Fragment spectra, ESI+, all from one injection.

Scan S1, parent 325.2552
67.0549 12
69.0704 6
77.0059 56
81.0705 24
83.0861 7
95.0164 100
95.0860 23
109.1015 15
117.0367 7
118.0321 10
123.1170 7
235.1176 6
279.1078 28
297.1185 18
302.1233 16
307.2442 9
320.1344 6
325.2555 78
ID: Tentative composition C20H37OS+. This ion alone may not settle the call. RT 737 s.

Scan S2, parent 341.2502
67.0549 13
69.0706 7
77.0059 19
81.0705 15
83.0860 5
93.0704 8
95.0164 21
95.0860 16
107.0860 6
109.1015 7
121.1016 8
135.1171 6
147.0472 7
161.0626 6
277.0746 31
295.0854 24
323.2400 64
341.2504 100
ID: Mass differences fit H2O to 323.2400. Low-mass fragments fit 135.1171 C10H15+, 121.1016 C9H13+, 109.1015 C8H13+, 107.0860 C8H11+, 95.0860 C7H11+, 93.0704 C7H9+, 83.0860 C6H11+, 81.0705 C6H9+, 69.0706 C5H9+, 67.0549 C5H7+. RT 733 s.

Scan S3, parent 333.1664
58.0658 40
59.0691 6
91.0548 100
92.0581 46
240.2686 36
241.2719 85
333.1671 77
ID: Tentative composition C17H26NaO5+. This ion alone may not settle the call. RT 744 s.

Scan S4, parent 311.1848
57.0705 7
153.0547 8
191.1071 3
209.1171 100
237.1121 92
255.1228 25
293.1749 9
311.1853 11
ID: C17H27O5+; most likely C17H26O5 as [M+H]+. No structure assigned. Estimated probability 0.83. RT 744 s.
Fragment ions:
- 311.1853 = precursor
- 293.1749 = C17H25O4+ (loss of H2O)
- 255.1228 = C13H19O5+ (loss of C4H8)
- 237.1121 = C13H17O4+ (loss of C4H10O)
- 209.1171 = C12H17O3+
- 153.0547 = C8H9O3+
- 57.0705 = C4H9+

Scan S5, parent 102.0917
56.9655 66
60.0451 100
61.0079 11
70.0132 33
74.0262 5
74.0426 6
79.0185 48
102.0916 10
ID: Mass differences fit C3H6 to 60.0451. Low-mass fragments fit 60.0451 C2H6NO+. RT 731 s.

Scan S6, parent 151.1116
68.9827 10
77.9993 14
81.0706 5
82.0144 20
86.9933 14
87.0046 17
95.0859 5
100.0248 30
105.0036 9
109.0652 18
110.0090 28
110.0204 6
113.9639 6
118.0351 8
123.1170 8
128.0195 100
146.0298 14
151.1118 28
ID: C10H15O+; most likely C10H14O as [M+H]+. No structure assigned. Some main peaks are unassigned, so the spectrum may be mixed. RT 732 s.

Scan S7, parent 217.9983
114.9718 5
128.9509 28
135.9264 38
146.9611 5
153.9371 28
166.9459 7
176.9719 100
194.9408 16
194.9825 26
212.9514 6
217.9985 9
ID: Reads as inorganic or metal-containing ion. Estimated probability 0.80. RT 733 s.

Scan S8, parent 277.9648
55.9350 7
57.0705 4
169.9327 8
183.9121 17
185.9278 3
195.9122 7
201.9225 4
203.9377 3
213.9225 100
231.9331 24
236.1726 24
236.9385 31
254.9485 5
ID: Reads as inorganic or metal-containing ion. Estimated probability 0.80. RT 733 s.

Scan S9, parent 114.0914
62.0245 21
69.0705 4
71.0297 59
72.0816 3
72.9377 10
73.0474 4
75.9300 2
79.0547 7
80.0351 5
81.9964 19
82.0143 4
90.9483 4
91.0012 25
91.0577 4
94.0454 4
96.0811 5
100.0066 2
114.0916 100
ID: Tentative composition C6H12NO+. The call may need more than this one scan. Some main peaks are unassigned, so the spectrum may be mixed. RT 744 s.

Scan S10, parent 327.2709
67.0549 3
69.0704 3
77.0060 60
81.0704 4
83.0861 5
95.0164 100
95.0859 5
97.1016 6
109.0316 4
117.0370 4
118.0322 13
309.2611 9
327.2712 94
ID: Low-mass fragments fit 97.1016 C7H13+, 95.0859 C7H11+, 83.0861 C6H11+. RT 733 s.

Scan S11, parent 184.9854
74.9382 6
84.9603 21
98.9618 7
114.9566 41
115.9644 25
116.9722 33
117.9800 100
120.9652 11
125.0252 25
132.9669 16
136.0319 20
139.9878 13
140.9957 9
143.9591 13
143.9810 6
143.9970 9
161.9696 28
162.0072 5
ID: Reads as inorganic or metal-containing ion. Estimated probability 0.80. RT 733 s.

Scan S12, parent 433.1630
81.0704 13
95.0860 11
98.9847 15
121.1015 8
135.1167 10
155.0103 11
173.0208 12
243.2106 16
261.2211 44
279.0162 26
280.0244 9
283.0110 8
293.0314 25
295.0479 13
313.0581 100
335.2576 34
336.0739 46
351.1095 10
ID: Low-mass fragments fit 135.1167 C10H15+, 121.1015 C9H13+, 95.0860 C7H11+, 81.0704 C6H9+. RT 734 s.

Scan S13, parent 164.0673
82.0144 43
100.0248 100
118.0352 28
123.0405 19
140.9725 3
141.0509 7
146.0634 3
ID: Probably not a sample metabolite as such: magnesium adduct ion, MgC6H10N3O+. Estimated probability 0.56. RT 738 s.

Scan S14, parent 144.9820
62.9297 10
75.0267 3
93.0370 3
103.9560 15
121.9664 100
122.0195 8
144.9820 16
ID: Reads as inorganic or metal-containing ion. Estimated probability 0.80. RT 734 s.

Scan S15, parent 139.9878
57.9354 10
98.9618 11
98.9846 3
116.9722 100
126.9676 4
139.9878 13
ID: Reads as inorganic or metal-containing ion. Estimated probability 0.80. RT 733 s.

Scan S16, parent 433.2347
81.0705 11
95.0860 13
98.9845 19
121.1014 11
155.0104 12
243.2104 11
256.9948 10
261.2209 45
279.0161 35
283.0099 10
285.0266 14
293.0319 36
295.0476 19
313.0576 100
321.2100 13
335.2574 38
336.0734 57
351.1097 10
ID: Tentative composition C21H38O7P+. Some main peaks are unassigned, so the spectrum may be mixed. RT 736 s.

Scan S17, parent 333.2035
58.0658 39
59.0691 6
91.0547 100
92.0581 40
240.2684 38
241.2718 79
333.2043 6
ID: C18H30NaO4+; most likely C18H30O4 as [M+Na]+. No structure assigned. RT 740 s.

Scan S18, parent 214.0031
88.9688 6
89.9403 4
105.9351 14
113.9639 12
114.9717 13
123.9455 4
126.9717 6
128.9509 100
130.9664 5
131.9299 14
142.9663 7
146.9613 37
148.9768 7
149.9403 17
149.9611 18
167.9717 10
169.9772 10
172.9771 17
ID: Reads as inorganic or metal-containing ion. Estimated probability 0.80. RT 741 s.

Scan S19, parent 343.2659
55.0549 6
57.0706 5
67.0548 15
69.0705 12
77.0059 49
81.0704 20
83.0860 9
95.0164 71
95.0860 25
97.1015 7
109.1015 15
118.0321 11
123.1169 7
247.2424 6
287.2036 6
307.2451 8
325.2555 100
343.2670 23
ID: C20H39O2S+; most likely C20H38O2S as [M+H]+. No structure assigned. Estimated probability 0.74. RT 736 s.
Fragment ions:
- 343.2670 = precursor
- 307.2451 = C20H35S+ (loss of 2 H2O)
- 287.2036 = C16H31O2S+ (loss of C4H8)
- 247.2424 = C18H31+ (loss of C2H8O2S)
- 123.1169 = C9H15+
- 109.1015 = C8H13+
- 97.1015 = C7H13+
- 95.0860 = C7H11+
- 95.0164 = C2H7O2S+
- 83.0860 = C6H11+
- 81.0704 = C6H9+
- 77.0059 = C2H5OS+
- 69.0705 = C5H9+
- 67.0548 = C5H7+
- 57.0706 = C4H9+
- 55.0549 = C4H7+
Candidates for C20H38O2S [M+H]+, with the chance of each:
- CCCCCC=CCC=CCCCCCCCCS(=O)CCO (in silico): 0.18
- not listed: 0.82

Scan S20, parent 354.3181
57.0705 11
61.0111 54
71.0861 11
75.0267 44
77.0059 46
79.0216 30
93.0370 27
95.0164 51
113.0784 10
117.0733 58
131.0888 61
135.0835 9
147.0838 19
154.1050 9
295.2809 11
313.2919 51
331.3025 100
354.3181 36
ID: Low-mass fragments fit 71.0861 C5H11+, 57.0705 C4H9+. RT 744 s.

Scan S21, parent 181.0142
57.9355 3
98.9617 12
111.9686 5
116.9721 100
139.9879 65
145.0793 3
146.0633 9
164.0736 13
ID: Reads as inorganic or metal-containing ion. Estimated probability 0.80. RT 732 s.

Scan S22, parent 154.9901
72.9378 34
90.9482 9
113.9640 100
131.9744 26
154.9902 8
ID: Reads as inorganic or metal-containing ion. Estimated probability 0.80. RT 732 s.

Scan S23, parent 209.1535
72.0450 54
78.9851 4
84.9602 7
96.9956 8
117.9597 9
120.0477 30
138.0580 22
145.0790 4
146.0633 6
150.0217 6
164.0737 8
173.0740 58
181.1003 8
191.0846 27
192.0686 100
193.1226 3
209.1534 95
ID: Tentative composition C13H21O2+. The call may need more than this one scan. Some main peaks are unassigned, so the spectrum may be mixed. RT 739 s.

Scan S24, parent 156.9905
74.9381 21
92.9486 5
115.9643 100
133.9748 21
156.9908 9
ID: Reads as inorganic or metal-containing ion. Estimated probability 0.80. RT 743 s.

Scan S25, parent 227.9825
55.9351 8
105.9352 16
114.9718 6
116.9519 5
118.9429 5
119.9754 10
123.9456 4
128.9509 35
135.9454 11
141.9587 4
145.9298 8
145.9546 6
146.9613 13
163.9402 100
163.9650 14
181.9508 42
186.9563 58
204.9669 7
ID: Reads as inorganic or metal-containing ion. Estimated probability 0.80. RT 738 s.

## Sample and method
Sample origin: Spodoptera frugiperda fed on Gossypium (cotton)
Instrument: Q Exactive
Preparation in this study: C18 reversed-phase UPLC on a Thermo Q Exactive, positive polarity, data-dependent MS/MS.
Sample: material: larval faeces; method: C18 reversed phase UPLC, positive mode, Q Exactive
Title: Massive Cotton pos gutcontent faeces
Repository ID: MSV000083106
